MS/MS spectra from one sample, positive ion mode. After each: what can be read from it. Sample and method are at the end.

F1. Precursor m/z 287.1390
strong (>30%): 162.0551 [C9H8NO2+ loss of C7H11NO]
medium (5-30%): 81.0701 [C6H9+] 93.0699 [C7H9+ loss of C9H10N2O3] 95.0857 [C7H11+ loss of C9H8N2O3] 124.0758 [C7H10NO+ loss of C9H9NO2] 125.0835 126.0914 [C7H12NO+ loss of C9H7NO2] 145.1014 [C11H13+ loss of C5H6N2O3] 191.1068 [C12H15O2+ loss of C4H4N2O] 263.1392
Call: Tentative composition C16H19N2O3+. The call may need more than this one scan. Confidence 0.62. RT = 5.9 min

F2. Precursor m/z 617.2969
strong (>30%): 462.2029 [C26H28N3O5+ loss of C8H13NO2]
medium (5-30%): 150.0916 [C9H12NO+] 450.2029 [C25H28N3O5+ loss of C9H13NO2]
weak (<5%): 122.0603 [C7H8NO+] 287.1396 315.1347 317.1497 341.1501 444.1927 480.2132 [C26H30N3O6+ loss of C8H11NO]
Call: C34H41N4O7+; most likely C34H40N4O7 as [M+H]+. No structure assigned. Confidence 0.70. RT = 8.7 min

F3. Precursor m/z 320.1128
strong (>30%): 188.0707 [C11H10NO2+ loss of C5H8O4] 320.1135 [C16H18NO6+ precursor]
medium (5-30%): 187.0627 [C11H9NO2+•]
weak (<5%): 208.1334 239.0914 [C12H15O5+ loss of C4H3NO] 260.0910 [C14H14NO4+ loss of C2H4O2] 267.0866 [C13H15O6+ loss of C3H3N] 285.0966 292.1184 [C15H18NO5+ loss of CO] 302.1439
Call: Tentative composition C16H18NO6+. Confidence 0.77. RT = 2.5 min

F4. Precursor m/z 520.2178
strong (>30%): 149.0235 [C8H5O3+] 210.0763 [C10H12NO4+] 520.2176 [C26H34NO10+ precursor]
medium (5-30%): 109.1013 [C8H13+] 122.0602 [C7H8NO+] 127.1118 [C8H15O+] 136.0757 [C8H10NO+] 150.0551 [C8H8NO2+] 164.0707 [C9H10NO2+] 182.0813 [C9H12NO3+]
Call: Tentative composition C26H34NO10+. Confidence 0.64. RT = 7.5 min

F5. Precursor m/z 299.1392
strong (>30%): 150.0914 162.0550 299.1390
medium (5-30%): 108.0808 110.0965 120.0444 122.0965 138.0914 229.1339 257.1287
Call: Losses from the precursor: C2H2O to 257.1287. Candidate ion formulas, none certain: C17H19N2O3+, score 0.86. Top candidate: [M+H]+ of C17H18N2O3. If C17H19N2O3+: fragment formulas: 257.1287 C15H17N2O2+, 229.1339 C14H17N2O+, 162.0550 C9H8NO2+, 150.0914 C9H12NO+, 138.0914 C8H12NO+, 122.0965 C8H12N+, 120.0444 C7H6NO+, 110.0965 C7H12N+, 108.0808 C7H10N+. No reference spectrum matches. RT = 7.6 min

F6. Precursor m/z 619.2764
strong (>30%): 259.1079 [C14H15N2O3+] 301.1185 [C16H17N2O4+] 315.1341 [C17H19N2O4+] 319.1291 [C16H19N2O5+]
medium (5-30%): 146.0601 [C9H8NO+] 255.1129 [C15H15N2O2+] 273.1234 [C15H17N2O3+] 283.1441 [C17H19N2O2+] 337.1396 [C16H21N2O6+]
weak (<5%): 283.1081
Call: C33H39N4O8+; most likely C33H38N4O8 as [M+H]+. No structure assigned. Confidence 0.87. RT = 6.5 min.
Possible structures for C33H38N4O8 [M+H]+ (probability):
- CC(=O)C1=C(C)C(=O)NC1=Cc1[nH]c(Cc2[nH]c(C=C3NC(=O)C(C)=C3C(C)=O)c(C)c2CCC(O)O)c(CCC(=O)O)c1C: 0.10
- not listed: 0.90

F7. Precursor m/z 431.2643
strong (>30%): 97.1013 [C7H13+] 125.0962 [C8H13O+] 143.1068 [C8H15O2+]
medium (5-30%): 83.0857 [C6H11+] 91.0576 107.0856 [C8H11+] 344.9768
weak (<5%): 81.0701 [C6H9+] 95.0855 415.0376
Call: Tentative composition C22H39O8+. Confidence 0.60. RT = 9.6 min

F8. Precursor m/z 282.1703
strong (>30%): 208.1333 [C12H18NO2+ loss of C3H6O2] 264.1596 [C15H22NO3+ loss of H2O] 282.1707 [C15H24NO4+ precursor]
medium (5-30%): 101.0598 [C5H9O2+ loss of C10H15NO2] 164.1069 [C10H14NO+ loss of C5H10O3] 166.1591 [C11H20N+ loss of C4H4O4] 190.1224 [C12H16NO+ loss of C3H8O3] 226.1440 [C12H20NO3+ loss of C3H4O] 247.1329 [C15H19O3+ loss of H2O + NH3] 265.1436 [C15H21O4+ loss of NH3]
Call: Likely Cycloheximide, CC1CC(C)C(=O)C(C(O)CC2CC(=O)NC(=O)C2)C1 (C15H23NO4, [M+H]+). Confidence 0.77. RT = 7.1 min.
Possible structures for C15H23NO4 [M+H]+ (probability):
- Cycloheximide, CC1CC(C)C(=O)C(C(O)CC2CC(=O)NC(=O)C2)C1: 0.77
- 11-azaartemisinin, CC1CCC2C(C)C(O)=NC3OC4(C)CCC1C32OO4: 0.10
- not listed: 0.13

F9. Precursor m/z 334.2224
strong (>30%): 107.0856 [C8H11+] 119.0857 [C9H11+] 235.1696 [C15H23O2+ loss of CH9NO4] 263.1651 [C16H23O3+ loss of H9NO3] 288.1645 299.1641 316.1588 316.1943 317.1384 317.1753
Call: C16H32NO6+; most likely C16H28O6 as [M+NH4]+. No structure assigned. This scan alone may not settle the call. Confidence 0.91. RT = 7.2 min

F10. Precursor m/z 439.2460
strong (>30%): 155.0105 [C3H8O5P+] 285.2426 [C17H33O3+ loss of C3H7O5P]
medium (5-30%): 81.0701 [C6H9+] 95.0856 [C7H11+] 98.9842 [H4O4P+] 107.0855 [C8H11+] 109.1013 [C8H13+] 121.1012 [C9H13+] 123.1169 [C9H15+] 421.2265
Call: A weak lead: LPG 14:0, C20H41O9P, [M+H-H2O]+. Confidence 0.69. RT = 10.6 min

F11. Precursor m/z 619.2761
strong (>30%): 122.0965 [C8H12N+]
medium (5-30%): 416.1826 [C21H26N3O6+] 432.1556 [C24H22N3O5+ loss of C9H17NO3] 434.1711 [C24H24N3O5+ loss of C9H15NO3] 450.1660 [C24H24N3O6+ loss of C9H15NO2] 468.1769 [C24H26N3O7+ loss of C9H13NO] 470.1925 [C24H28N3O7+ loss of C9H11NO] 591.2816 [C32H39N4O7+ loss of CO] 619.2706 [C33H39N4O8+ precursor]
weak (<5%): 107.0731
Call: C33H39N4O8+; most likely C33H38N4O8 as [M+H]+. No structure assigned. Confidence 0.90. RT = 7.3 min

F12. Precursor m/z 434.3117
strong (>30%): 125.0962 [C8H13O+] 143.1067 [C8H15O2+] 147.0652 [C6H11O4+]
medium (5-30%): 97.1012 [C7H13+] 101.0598 [C5H9O2+] 111.0441 [C6H7O2+] 111.1169 [C8H15+] 112.1121 129.0546 [C6H9O3+] 129.1274 [C8H17O+]
Call: Tentative composition C22H44NO7+. This ion alone may not settle the call. Confidence 0.83. RT = 9.7 min

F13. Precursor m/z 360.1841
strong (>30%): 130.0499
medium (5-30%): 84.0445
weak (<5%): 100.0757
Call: Candidate ion formulas, none certain: C17H30NO5S+, score 0.89. Top candidate: [M+H]+ of C17H29NO5S. If C17H30NO5S+: main product ions: 130.0499 C5H8NO3+, 84.0445 C4H6NO+. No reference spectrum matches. RT = 9.4 min

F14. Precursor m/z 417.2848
strong (>30%): 97.1013 [C7H13+] 125.0962 [C8H13O+] 129.0547 [C6H9O3+] 143.1068 [C8H15O2+] 147.0653 [C6H11O4+]
medium (5-30%): 83.0857 [C6H11+] 101.0598 [C5H9O2+] 111.0441 [C6H7O2+] 111.1169 [C8H15+] 129.1275 [C8H17O+]
Call: C22H41O7+; most likely C22H40O7 as [M+H]+. No structure assigned. Confidence 0.71. RT = 9.7 min.
Possible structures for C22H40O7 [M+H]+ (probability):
- Agaric Acid, CCCCCCCCCCCCCCCCC(C(=O)O)C(O)(CC(=O)O)C(=O)O: 0.10
- 2,5,8,15,18,21,24-heptaoxatricyclo[23.4.0.09,14]nonacosane, C1CCC2OCCOCCOC3CCCCC3OCCOCCOCCOC2C1: 0.05
- not listed: 0.85

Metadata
Source given for the study: environmental samples
Acquired on: Q Exactive
Study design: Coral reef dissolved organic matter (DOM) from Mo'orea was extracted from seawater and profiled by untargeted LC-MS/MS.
Material: seawater DOM (PPL extract)
Setting: coral reef, Mo'orea
Method: Q Exactive LC-MS/MS, PPL extract
Study: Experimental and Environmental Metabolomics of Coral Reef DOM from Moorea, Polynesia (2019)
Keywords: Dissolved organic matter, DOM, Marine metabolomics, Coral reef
